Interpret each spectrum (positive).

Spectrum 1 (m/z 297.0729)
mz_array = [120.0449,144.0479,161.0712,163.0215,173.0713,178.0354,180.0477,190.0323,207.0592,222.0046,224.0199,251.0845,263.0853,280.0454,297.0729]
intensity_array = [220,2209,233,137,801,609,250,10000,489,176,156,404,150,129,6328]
assignment = ["","C6H10NOS+","","","C10H9N2O+","C6H12NOS2+","","C10H8NOS+","C10H11N2OS+ (C3H6OS lost)","","","C12H15N2O2S+ (CH2S lost)","","","C13H17N2O2S2+ precursor"]
Interpretation: Likely OCC1CSC(C2CSC(c3ccccc3O)=N2)N1 (C13H16N2O2S2, [M+H]+). Class: Phenols. RT = 4.2 min.
Chance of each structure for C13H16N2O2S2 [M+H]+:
- OCC1CSC(C2CSC(c3ccccc3O)=N2)N1, p=78%
- none of these, p=22%

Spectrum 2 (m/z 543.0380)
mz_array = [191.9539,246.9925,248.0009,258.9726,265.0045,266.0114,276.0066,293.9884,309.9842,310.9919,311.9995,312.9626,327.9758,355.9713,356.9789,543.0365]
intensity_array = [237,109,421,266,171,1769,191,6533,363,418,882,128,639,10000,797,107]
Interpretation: Reads as inorganic or metal-containing ion. RT = 4.3 min

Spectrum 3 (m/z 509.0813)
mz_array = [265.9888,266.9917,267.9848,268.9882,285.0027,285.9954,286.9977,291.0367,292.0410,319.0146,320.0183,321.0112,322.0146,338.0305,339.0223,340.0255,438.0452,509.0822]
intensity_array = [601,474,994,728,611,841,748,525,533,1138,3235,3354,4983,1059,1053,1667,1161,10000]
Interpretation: Tentative formulas, best first: C14H24N4NaO11P2+ (score 0.26, explains 100%). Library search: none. RT = 4.5 min

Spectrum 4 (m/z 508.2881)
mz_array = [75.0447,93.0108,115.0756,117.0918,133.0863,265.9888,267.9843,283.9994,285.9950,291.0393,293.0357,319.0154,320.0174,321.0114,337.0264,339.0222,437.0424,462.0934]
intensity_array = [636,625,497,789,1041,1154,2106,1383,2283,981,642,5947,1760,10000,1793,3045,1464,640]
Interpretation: Small ions: 117.0918 C6H13O2+, 75.0447 C3H7O2+. Formula: undetermined. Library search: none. RT = 4.5 min

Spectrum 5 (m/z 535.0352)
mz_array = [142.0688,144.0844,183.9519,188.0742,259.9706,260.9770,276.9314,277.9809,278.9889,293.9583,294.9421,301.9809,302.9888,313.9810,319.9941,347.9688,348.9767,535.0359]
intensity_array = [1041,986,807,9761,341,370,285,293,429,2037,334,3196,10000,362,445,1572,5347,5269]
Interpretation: Tentative formulas, best first: C14H19N2O18S+ (score 0.20, explains 96%). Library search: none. RT = 4.9 min

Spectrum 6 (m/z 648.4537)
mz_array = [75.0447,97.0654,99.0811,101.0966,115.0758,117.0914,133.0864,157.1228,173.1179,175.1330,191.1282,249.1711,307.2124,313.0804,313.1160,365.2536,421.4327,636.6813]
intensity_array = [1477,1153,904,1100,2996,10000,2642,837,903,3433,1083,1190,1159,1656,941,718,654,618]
assignment = ["C3H7O2+","C6H9O+","C6H11O+","C6H13O+","C6H11O2+","C6H13O2+","C6H13O3+","C9H17O2+","C9H17O3+","C9H19O3+","C9H19O4+","C12H25O5+","C15H31O6+","","","","",""]
Interpretation: Ion C30H66NO13+, likely [M+NH4]+ of C30H62O13; structure open. Class: Glycerolipids. RT = 5.0 min

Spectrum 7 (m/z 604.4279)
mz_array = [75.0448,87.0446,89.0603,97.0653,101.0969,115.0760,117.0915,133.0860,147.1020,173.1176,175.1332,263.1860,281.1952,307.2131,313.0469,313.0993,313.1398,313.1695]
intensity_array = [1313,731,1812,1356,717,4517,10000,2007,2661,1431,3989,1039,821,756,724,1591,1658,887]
assignment = ["C3H7O2+","C4H7O2+","C4H9O2+","C6H9O+","C6H13O+","C6H11O2+","C6H13O2+","C6H13O3+","C7H15O3+","C9H17O3+","C9H19O3+","C13H27O5+","","C15H31O6+","","","",""]
Interpretation: Ion C28H62NO12+, likely [M+NH4]+ of C28H58O12; structure open. RT = 5.1 min

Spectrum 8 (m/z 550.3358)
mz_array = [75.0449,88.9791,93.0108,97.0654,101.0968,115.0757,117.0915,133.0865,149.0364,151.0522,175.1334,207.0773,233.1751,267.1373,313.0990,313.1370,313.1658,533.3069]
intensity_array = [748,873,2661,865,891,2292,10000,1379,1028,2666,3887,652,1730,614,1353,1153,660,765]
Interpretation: Small ions: 133.0865 C6H13O3+, 101.0968 C6H13O+, 97.0654 C6H9O+, 75.0449 C3H7O2+. Formula: undetermined. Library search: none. RT = 5.3 min

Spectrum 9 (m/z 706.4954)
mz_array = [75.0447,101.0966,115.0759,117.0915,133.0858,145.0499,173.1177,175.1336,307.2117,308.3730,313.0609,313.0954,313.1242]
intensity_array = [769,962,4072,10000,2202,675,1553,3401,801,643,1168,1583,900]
assignment = ["C3H7O2+","C6H13O+","C6H11O2+","C6H13O2+","C6H13O3+","C6H9O4+","C9H17O3+","C9H19O3+","C15H31O6+","","","",""]
Interpretation: Best ion formula, uncertain: C33H72NO14+. RT = 5.3 min

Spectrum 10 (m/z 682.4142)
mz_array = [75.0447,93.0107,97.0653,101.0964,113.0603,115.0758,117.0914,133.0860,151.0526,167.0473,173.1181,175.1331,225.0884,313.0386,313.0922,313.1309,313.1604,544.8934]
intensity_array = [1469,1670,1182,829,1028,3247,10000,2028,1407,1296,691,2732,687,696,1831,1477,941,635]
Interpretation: Small ions: 173.1181 C9H17O3+, 113.0603 C6H9O2+, 97.0653 C6H9O+, 75.0447 C3H7O2+. Formula: undetermined. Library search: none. RT = 5.3 min

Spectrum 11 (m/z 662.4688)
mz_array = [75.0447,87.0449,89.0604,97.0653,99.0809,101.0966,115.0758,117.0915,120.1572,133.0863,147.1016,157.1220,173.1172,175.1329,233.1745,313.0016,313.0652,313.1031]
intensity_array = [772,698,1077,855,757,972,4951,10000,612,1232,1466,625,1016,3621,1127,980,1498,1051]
assignment = ["C3H7O2+","C4H7O2+","C4H9O2+","C6H9O+","C6H11O+","C6H13O+","C6H11O2+","C6H13O2+","","C6H13O3+","C7H15O3+","C9H17O2+","C9H17O3+","C9H19O3+","C12H25O4+","","",""]
Interpretation: Ion C31H68NO13+, likely [M+NH4]+ of C31H64O13; structure open. RT = 5.4 min

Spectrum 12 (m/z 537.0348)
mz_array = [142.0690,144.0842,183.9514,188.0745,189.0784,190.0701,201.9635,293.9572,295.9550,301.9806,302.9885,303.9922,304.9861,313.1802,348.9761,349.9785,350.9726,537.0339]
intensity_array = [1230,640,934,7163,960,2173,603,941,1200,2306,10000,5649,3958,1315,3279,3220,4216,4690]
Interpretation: Reads as inorganic or metal-containing ion. RT = 5.6 min

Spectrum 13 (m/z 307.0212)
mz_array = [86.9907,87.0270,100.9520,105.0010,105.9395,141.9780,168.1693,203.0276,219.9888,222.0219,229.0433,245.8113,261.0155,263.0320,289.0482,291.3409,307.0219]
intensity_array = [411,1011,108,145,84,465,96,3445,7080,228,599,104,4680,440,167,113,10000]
assignment = ["C3H3OS+","","","","","C5H4NS2+","","C10H7N2OS+","C10H6NOS2+ (C3H5NO2 lost)","","C12H9N2OS+ (CH2O2S lost)","","C12H9N2OS2+ (CH2O2 lost)","C12H11N2OS2+ (CO2 lost)","","","C13H11N2O3S2+ precursor"]
Interpretation: [M+H]+ of C13H10N2O3S2; best candidate, uncertain: O=C(O)C1CSC(c2csc(-c3ccccc3O)n2)=N1. Class: Carboxylic acids and derivatives. RT = 5.6 min.
Chance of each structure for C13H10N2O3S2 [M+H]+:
- O=C(O)C1CSC(c2csc(-c3ccccc3O)n2)=N1, p=55%
- C=COc1ccc2nc(C3=NC(C(=O)O)CS3)sc2c1, p=6%
- O=C(O)C1CSC(C=Cc2nc3ccc(O)cc3s2)=N1, p=3%
- none of these, p=36%

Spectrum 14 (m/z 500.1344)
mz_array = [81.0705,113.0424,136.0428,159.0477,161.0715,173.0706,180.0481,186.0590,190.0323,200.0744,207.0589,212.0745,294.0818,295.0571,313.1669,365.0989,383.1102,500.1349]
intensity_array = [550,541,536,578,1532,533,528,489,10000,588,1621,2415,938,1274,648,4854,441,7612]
assignment = ["C6H9+","C6H9S+","C4H10NO2S+","C7H11O2S+","C9H9N2O+","C10H9N2O+","C9H10NOS+","C8H12NO2S+","C10H8NOS+","C9H14NO2S+","C10H11N2OS+","C10H14NO2S+","C14H16NO4S+","C13H15N2O2S2+","","C17H21N2O3S2+","C17H23N2O4S2+","C21H30N3O5S3+ precursor"]
Interpretation: Ion C21H30N3O5S3+, likely [M+H]+ of C21H29N3O5S3; structure open. RT = 5.7 min

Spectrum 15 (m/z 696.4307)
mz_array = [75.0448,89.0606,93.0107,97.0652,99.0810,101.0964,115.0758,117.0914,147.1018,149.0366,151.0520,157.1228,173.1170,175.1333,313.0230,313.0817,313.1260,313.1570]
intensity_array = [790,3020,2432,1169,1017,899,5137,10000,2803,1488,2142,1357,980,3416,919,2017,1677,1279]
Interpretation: Small ions: 99.0810 C6H11O+, 97.0652 C6H9O+, 89.0606 C4H9O2+, 75.0448 C3H7O2+. Commonly read as 89.0606 (polyethylene glycol unit), though other structures fit. Formula: undetermined. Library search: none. RT = 5.8 min

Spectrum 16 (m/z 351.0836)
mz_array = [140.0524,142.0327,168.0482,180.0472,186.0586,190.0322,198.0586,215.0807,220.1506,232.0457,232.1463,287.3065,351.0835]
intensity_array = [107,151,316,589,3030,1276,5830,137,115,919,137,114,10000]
assignment = ["","","C8H10NOS+","","C8H12NO2S+","C10H8NOS+","C9H12NO2S+","","","C9H14NO2S2+","","","C16H19N2O3S2+ precursor"]
Interpretation: Ion C16H19N2O3S2+, likely [M+H]+ of C16H18N2O3S2; structure open. RT = 5.8 min

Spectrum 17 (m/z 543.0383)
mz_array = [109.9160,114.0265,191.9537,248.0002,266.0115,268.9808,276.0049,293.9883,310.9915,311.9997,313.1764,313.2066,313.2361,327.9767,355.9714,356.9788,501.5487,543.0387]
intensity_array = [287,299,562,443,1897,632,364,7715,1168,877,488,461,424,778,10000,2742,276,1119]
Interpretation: Reads as inorganic or metal-containing ion. RT = 5.9 min

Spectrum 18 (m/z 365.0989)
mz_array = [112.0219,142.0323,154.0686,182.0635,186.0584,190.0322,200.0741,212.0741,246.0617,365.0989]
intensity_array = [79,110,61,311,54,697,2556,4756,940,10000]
assignment = ["","","","C9H12NOS+","","C10H8NOS+","C9H14NO2S+","C10H14NO2S+","C10H16NO2S2+","C17H21N2O3S2+ precursor"]
Interpretation: Best ion formula, uncertain: C17H21N2O3S2+. RT = 6.0 min

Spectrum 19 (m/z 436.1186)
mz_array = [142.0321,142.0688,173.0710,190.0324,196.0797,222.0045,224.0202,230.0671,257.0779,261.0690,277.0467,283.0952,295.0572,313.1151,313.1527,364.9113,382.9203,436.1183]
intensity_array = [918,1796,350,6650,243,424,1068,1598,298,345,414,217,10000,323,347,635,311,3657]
assignment = ["C6H8NOS+","C7H12NS+","","C10H8NOS+","","C10H8NOS2+","C10H10NOS2+","C10H16NOS2+","","","C13H13N2OS2+","","C13H15N2O2S2+","","","","","C20H26N3O2S3+ precursor"]
Interpretation: Ion C20H26N3O2S3+, likely [M+H]+ of C20H25N3O2S3; structure open. RT = 6.7 min.
Chance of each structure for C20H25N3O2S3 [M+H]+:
- C=CC1(C)CSC(CC(O)C2CSC(C3CSC(c4ccccc4O)=N3)N2)=N1 (in silico), p=13%
- C=C1CSC(C(C)(C)C(O)C2CSC(C3CSC(c4ccccc4O)=N3)N2)=N1 (in silico), p=5%
- none of these, p=82%

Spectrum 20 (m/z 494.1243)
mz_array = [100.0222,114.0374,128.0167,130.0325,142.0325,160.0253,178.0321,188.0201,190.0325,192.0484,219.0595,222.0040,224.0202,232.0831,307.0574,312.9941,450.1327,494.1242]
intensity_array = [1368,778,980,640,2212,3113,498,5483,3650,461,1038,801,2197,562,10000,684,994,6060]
assignment = ["C4H6NS+","C5H8NS+","C5H6NOS+","C5H8NOS+","C6H8NOS+","C6H10NS2+","C9H8NOS+","C7H10NOS2+","C10H8NOS+","C10H10NOS+","C11H11N2OS+","C10H8NOS2+","C10H10NOS2+","C10H18NOS2+","C14H15N2O2S2+","","","C22H28N3O4S3+ precursor"]
Interpretation: Ion C22H28N3O4S3+, likely [M+H]+ of C22H27N3O4S3; structure open. RT = 7.0 min.
Chance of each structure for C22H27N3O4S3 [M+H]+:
- CC1(C(=O)O)CSC(C(C)(C)C(O)C2CSC(C3CSC(c4ccccc4C=O)=N3)N2)=N1 (in silico), p=7%
- CN1C(C(=O)C(C)(C)C2=NC(C)(C(=O)O)CS2)CSC1C1CSC(c2ccccc2O)=N1 (in silico), p=3%
- none of these, p=90%

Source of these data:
Instrument: Q Exactive
Preparation in this study: Samples incubated with metal mix (500 uM or 1 mM iron) and analysed by LC-MS/MS on a Q Exactive.
This injection: treatment: no metal added; run type: standard
Data set: 10142020 Fe binding compounds
